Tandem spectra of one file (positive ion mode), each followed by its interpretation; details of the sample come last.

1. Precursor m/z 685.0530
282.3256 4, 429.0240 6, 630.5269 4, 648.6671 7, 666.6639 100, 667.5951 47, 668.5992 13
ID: Likely inorganic or metal-containing ion. RT 1084 s.

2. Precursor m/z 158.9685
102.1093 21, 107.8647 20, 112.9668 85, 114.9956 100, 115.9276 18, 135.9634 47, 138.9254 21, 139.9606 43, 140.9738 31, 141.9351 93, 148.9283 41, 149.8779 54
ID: Likely inorganic or metal-containing ion. RT 1135 s.

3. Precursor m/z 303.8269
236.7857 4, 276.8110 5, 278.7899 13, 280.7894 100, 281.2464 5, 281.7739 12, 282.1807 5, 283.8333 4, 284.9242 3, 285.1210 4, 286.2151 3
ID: Likely inorganic or metal-containing ion. RT 1118 s.

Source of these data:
Organism or sample type: Fungi
Mass spectrometer: amaZon X
Preparation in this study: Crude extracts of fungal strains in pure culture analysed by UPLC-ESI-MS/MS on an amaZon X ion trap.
Material: crude extract of pure fungal culture
Setting: root endosphere isolate
Method: UPLC-ESI-MS/MS, amaZon X
Study: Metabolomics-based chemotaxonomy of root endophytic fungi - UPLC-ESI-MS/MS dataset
